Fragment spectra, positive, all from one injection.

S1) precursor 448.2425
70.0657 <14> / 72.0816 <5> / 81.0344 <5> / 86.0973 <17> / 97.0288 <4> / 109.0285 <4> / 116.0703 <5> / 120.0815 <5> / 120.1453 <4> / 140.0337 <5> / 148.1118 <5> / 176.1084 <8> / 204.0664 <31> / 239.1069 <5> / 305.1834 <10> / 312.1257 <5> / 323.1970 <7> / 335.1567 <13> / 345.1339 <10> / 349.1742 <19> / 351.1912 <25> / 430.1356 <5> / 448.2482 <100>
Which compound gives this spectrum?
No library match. Formula: undetermined. By mass alone: 120.0815 C8H10N+, 109.0285 C6H5O2+, 97.0288 C5H5O2+, 86.0973 C5H12N+, 81.0344 C5H5O+, 72.0816 C4H10N+, 70.0657 C4H8N+. Observed at 9.6 min.

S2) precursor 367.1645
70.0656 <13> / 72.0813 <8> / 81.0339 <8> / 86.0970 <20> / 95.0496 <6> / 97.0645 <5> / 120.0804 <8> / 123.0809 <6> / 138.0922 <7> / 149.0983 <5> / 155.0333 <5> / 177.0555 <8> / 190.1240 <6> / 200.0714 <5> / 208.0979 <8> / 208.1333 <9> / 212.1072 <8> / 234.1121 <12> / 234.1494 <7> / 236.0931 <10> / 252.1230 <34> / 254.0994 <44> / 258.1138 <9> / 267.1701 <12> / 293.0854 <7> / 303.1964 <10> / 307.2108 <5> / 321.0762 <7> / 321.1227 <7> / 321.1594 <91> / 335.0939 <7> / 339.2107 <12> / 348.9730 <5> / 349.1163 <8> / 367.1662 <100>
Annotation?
Composition C21H23N2O4+; not identified further. A better scan would help confirm this. Observed at 9.6 min.

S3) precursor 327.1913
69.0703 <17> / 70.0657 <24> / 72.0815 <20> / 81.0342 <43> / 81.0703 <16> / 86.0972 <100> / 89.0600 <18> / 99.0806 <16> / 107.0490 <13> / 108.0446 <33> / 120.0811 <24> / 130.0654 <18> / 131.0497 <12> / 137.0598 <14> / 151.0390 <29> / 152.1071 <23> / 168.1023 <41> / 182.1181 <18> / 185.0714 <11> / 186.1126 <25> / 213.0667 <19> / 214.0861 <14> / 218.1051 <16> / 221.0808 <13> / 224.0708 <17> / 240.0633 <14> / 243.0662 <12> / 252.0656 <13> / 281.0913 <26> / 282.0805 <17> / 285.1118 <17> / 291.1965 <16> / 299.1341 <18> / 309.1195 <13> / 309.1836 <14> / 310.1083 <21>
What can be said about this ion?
Ion formula probably C16H27N2O5+. Class: Carboxylic acids and derivatives. Observed at 9.6 min.
Annotated peaks: 69.0703 C5H9+ | 70.0657 C4H8N+ | 72.0815 C4H10N+ | 81.0342 C5H5O+ | 81.0703 C6H9+ | 86.0972 C5H12N+ | 89.0600 C4H9O2+ | 99.0806 C6H11O+ | 107.0490 C7H7O+ | 108.0446 C6H6NO+ | 120.0811 C8H10N+ | 130.0654 C9H8N+ loss of C7H19NO5 | 131.0497 C9H7O+ loss of C7H20N2O4 | 137.0598 C8H9O2+ loss of C8H18N2O3 | 151.0390 C8H7O3+ loss of C8H20N2O2 | 152.1071 C9H14NO+ loss of C7H13NO4 | 168.1023 C9H14NO2+ loss of C7H13NO3 | 182.1181 C10H16NO2+ loss of C6H11NO3 | 186.1126 C9H16NO3+ loss of C7H11NO2

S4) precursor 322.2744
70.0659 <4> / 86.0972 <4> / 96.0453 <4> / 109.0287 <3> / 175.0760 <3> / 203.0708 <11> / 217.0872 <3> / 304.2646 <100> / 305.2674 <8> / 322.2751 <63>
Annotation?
Likely formula C20H35NO2 ([M+H]+, ion C20H36NO2+). Observed at 9.6 min.
Annotated peaks: 304.2646 C20H34NO+ loss of H2O | 322.2751 precursor

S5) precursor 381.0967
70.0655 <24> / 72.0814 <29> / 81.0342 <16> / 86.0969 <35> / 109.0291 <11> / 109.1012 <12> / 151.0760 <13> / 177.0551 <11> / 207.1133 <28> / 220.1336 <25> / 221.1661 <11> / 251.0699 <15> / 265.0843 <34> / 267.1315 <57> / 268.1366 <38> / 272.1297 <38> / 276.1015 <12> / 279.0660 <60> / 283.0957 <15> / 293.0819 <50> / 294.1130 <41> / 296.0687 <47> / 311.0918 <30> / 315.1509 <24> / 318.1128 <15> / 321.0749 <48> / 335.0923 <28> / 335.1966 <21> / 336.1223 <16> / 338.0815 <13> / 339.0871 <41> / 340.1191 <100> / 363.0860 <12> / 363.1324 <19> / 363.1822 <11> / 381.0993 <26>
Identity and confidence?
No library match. Formula: undetermined. Mass differences fit C2H2O to 339.0871, CH2O2 to 335.0923. By mass alone: 109.1012 C8H13+, 109.0291 C6H5O2+, 86.0969 C5H12N+, 81.0342 C5H5O+, 72.0814 C4H10N+, 70.0655 C4H8N+. Observed at 9.6 min.

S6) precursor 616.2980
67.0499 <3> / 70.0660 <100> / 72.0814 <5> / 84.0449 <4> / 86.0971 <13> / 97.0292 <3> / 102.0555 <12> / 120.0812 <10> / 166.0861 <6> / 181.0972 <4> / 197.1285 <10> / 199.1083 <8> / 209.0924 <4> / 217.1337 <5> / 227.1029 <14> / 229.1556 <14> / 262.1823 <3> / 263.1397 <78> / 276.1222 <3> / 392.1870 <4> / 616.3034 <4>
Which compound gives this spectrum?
Likely formula C30H41N5O9 ([M+H]+, ion C30H42N5O9+). Observed at 9.6 min.
Annotated peaks: 70.0660 C4H8N+ | 72.0814 C4H10N+ | 84.0449 C4H6NO+ | 86.0971 C5H12N+ | 102.0555 C4H8NO2+ | 120.0812 C8H10N+ | 166.0861 C9H12NO2+ | 181.0972 C9H13N2O2+ | 197.1285 C10H17N2O2+ | 199.1083 C9H15N2O3+ | 209.0924 C10H13N2O3+ | 217.1337 C13H17N2O+ | 227.1029 C10H15N2O4+ | 229.1556 C11H21N2O3+ | 263.1397 C14H19N2O3+ | 616.3034 precursor

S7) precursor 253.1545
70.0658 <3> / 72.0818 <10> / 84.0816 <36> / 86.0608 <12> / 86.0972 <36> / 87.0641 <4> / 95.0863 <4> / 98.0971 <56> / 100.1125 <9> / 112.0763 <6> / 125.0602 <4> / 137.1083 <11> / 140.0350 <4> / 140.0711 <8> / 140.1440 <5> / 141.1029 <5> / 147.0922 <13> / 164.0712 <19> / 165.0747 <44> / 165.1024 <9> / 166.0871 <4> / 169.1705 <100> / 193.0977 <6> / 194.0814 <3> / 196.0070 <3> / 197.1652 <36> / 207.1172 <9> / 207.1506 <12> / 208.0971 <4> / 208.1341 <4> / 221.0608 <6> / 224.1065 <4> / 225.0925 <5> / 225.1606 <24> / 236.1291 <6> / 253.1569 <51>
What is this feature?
Ion formula probably C13H21N2O3+. Observed at 9.6 min.
Annotated peaks: 72.0818 C4H10N+ loss of C9H11NO3 | 84.0816 C5H10N+ loss of C8H11NO3 | 86.0608 C4H8NO+ loss of C9H13NO2 | 86.0972 C5H12N+ loss of C8H9NO3 | 98.0971 C6H12N+ loss of C7H9NO3 | 100.1125 C6H14N+ loss of C7H7NO3 | 112.0763 C6H10NO+ loss of C7H11NO2 | 125.0602 C7H9O2+ loss of C6H12N2O | 137.1083 C8H13N2+ loss of C5H8O3 | 140.0711 C7H10NO2+ loss of C6H11NO | 140.1440 C9H18N+ loss of C4H3NO3 | 141.1029 C7H13N2O+ loss of C6H8O2 | 147.0922 C9H11N2+ loss of C4H10O3 | 164.0712 C9H10NO2+ loss of C4H11NO | 165.1024 C9H13N2O+ loss of C4H8O2 | 166.0871 C9H12NO2+ loss of C4H9NO | 169.1705 C10H21N2+ loss of C3O3 | 193.0977 C10H13N2O2+ loss of C3H8O | 197.1652 C11H21N2O+ loss of C2O2 | 207.1506 C12H19N2O+ loss of CH2O2 | 225.1606 C12H21N2O2+ loss of CO | 236.1291 C13H18NO3+ loss of NH3 | 253.1569 precursor

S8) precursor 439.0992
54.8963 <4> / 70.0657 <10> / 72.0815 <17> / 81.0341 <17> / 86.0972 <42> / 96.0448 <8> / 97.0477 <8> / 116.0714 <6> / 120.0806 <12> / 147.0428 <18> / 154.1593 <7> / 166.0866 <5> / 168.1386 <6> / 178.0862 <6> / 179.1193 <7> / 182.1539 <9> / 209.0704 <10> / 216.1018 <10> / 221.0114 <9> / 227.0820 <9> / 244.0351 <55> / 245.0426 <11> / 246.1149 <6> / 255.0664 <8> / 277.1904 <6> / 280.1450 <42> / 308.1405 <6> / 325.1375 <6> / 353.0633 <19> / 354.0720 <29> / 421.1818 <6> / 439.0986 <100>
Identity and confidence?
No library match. Formula: undetermined. By mass alone: 154.1593 C10H20N+, 116.0714 C5H10NO2+, 96.0448 C5H6NO+, 86.0972 C5H12N+, 81.0341 C5H5O+, 72.0815 C4H10N+, 70.0657 C4H8N+. Observed at 9.6 min.

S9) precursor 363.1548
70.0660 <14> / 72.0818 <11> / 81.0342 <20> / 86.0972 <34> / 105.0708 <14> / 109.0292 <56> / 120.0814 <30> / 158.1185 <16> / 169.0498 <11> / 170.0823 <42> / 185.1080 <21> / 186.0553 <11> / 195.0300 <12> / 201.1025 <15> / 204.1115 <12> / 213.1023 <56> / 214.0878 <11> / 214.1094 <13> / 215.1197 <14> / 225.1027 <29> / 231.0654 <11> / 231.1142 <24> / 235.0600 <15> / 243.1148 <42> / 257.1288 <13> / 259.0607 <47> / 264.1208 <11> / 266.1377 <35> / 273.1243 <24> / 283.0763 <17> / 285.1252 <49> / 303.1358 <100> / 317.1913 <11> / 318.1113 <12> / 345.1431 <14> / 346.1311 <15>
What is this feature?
Ion formula probably C18H23N2O6+. Observed at 9.6 min.
Annotated peaks: 70.0660 C4H8N+ | 72.0818 C4H10N+ | 81.0342 C5H5O+ | 86.0972 C5H12N+ | 105.0708 C8H9+ | 109.0292 C6H5O2+ | 120.0814 C8H10N+ | 158.1185 C8H16NO2+ | 169.0498 C8H9O4+ loss of C10H14N2O2 | 170.0823 C8H12NO3+ loss of C10H11NO3 | 185.1080 C12H13N2+ loss of C6H10O6 | 186.0553 C11H8NO2+ loss of C7H15NO4 | 195.0300 C9H7O5+ loss of C9H16N2O | 201.1025 C12H13N2O+ loss of C6H10O5 | 213.1023 C13H13N2O+ loss of C5H10O5 | 214.0878 C13H12NO2+ loss of C5H11NO4 | 214.1094 C10H16NO4+ loss of C8H7NO2 | 215.1197 C13H15N2O+ loss of C5H8O5 | 225.1027 C14H13N2O+ loss of C4H10O5 | 231.0654 C13H11O4+ loss of C5H12N2O2 | 231.1142 C13H15N2O2+ loss of C5H8O4 | 243.1148 C14H15N2O2+ loss of C4H8O4 | 257.1288 C15H17N2O2+ loss of C3H6O4 | 259.0607 C14H11O5+ loss of C4H12N2O | 273.1243 C15H17N2O3+ loss of C3H6O3 | 285.1252 C16H17N2O3+ loss of C2H6O3 | 303.1358 C16H19N2O4+ loss of C2H4O2 | 318.1113 C17H18O6+• | 346.1311 C18H20NO6+ loss of NH3

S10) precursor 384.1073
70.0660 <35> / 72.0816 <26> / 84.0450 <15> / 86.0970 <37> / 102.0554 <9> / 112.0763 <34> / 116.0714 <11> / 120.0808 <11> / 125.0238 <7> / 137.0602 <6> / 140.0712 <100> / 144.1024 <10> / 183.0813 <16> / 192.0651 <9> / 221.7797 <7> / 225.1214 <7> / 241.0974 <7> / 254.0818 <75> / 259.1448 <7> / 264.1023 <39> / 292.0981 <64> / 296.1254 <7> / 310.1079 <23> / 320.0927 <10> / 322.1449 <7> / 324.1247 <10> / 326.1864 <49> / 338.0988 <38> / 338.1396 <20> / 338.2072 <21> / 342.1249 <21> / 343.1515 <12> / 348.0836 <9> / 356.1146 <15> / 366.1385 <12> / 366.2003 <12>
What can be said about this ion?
Ion formula probably C20H18NO7+. Observed at 9.6 min.
Annotated peaks: 70.0660 C4H8N+ | 72.0816 C4H10N+ | 84.0450 C4H6NO+ | 102.0554 C4H8NO2+ | 112.0763 C6H10NO+ | 116.0714 C5H10NO2+ | 120.0808 C8H10N+ | 125.0238 C6H5O3+ | 137.0602 C8H9O2+ | 140.0712 C7H10NO2+ | 183.0813 C13H11O+ | 254.0818 C15H12NO3+ loss of C5H6O4 | 264.1023 C17H14NO2+ loss of C3H4O5 | 292.0981 C18H14NO3+ loss of C2H4O4 | 310.1079 C18H16NO4+ loss of C2H2O3 | 320.0927 C19H14NO4+ loss of CH2O2 + H2O | 356.1146 C19H18NO6+ loss of CO

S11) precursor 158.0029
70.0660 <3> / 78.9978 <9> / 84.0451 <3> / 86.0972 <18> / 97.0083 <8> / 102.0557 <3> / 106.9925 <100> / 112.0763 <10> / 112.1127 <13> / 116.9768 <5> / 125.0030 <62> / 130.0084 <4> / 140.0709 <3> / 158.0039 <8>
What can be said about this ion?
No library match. Formula: undetermined. Observed at 9.6 min.

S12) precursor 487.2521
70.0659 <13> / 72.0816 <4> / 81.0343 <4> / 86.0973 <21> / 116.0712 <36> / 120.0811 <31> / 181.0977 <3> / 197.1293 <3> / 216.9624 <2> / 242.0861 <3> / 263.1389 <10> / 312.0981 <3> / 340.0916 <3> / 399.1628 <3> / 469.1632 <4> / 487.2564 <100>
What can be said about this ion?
Likely formula C25H34N4O6 ([M+H]+, ion C25H35N4O6+). Observed at 9.6 min.
Annotated peaks: 70.0659 C4H8N+ | 72.0816 C4H10N+ | 81.0343 C5H5O+ | 86.0973 C5H12N+ | 116.0712 C5H10NO2+ | 120.0811 C8H10N+ | 181.0977 C9H13N2O2+ | 197.1293 C10H17N2O2+ | 487.2564 precursor

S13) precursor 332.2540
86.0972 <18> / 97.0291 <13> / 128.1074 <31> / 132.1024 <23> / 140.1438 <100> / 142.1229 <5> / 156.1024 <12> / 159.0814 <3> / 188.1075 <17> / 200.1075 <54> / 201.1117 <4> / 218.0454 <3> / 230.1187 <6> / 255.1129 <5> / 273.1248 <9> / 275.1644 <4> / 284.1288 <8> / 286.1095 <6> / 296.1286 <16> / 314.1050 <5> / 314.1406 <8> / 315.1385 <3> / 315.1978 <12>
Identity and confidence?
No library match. Formula: undetermined. By mass alone: 156.1024 C8H14NO2+, 140.1438 C9H18N+, 132.1024 C6H14NO2+, 128.1074 C7H14NO+, 97.0291 C5H5O2+, 86.0972 C5H12N+. Observed at 9.6 min.

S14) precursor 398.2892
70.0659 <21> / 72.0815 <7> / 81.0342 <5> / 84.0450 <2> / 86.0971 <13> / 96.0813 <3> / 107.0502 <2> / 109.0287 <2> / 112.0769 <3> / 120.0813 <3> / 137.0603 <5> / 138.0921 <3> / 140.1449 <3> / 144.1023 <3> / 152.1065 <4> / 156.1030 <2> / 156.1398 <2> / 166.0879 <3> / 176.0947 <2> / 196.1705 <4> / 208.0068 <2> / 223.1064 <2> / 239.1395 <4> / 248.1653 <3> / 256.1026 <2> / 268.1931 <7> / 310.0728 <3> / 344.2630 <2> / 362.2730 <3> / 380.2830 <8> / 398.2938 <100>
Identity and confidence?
Ion formula probably C22H40NO5+. A better scan would help confirm this. Observed at 9.6 min.
Annotated peaks: 70.0659 C4H8N+ | 72.0815 C4H10N+ | 81.0342 C5H5O+ | 84.0450 C4H6NO+ | 86.0971 C5H12N+ | 96.0813 C6H10N+ | 107.0502 C7H7O+ | 109.0287 C6H5O2+ | 112.0769 C6H10NO+ | 120.0813 C8H10N+ | 137.0603 C8H9O2+ | 138.0921 C8H12NO+ | 140.1449 C9H18N+ | 144.1023 C7H14NO2+ | 156.1030 C8H14NO2+ | 156.1398 C9H18NO+ | 166.0879 C9H12NO2+ | 196.1705 C12H22NO+ | 398.2938 precursor

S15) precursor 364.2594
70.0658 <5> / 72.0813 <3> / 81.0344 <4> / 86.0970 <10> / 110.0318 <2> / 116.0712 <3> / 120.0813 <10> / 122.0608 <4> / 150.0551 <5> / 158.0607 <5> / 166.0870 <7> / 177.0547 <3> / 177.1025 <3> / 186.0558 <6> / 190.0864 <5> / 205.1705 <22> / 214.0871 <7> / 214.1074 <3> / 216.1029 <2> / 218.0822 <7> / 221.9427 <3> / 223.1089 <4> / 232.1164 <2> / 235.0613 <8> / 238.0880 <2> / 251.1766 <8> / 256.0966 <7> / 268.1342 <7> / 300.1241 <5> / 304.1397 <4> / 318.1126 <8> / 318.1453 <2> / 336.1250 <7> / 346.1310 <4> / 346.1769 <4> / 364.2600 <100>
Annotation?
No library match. Tentative formulas, best first: C20H34N3O3+ (49% of fragment height). By mass alone: 122.0608 C7H8NO+, 120.0813 C8H10N+, 116.0712 C5H10NO2+, 86.0970 C5H12N+, 81.0344 C5H5O+, 72.0813 C4H10N+, 70.0658 C4H8N+. Observed at 9.6 min.

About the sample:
Source given for the study: cereal vinegar sediment (food)
Mass spectrometer: Q Exactive HF-X
Extract: 80% methanol
Method: positive mode, HSS T3, Q Exactive HF-X
Material: cereal vinegar sediment
Title: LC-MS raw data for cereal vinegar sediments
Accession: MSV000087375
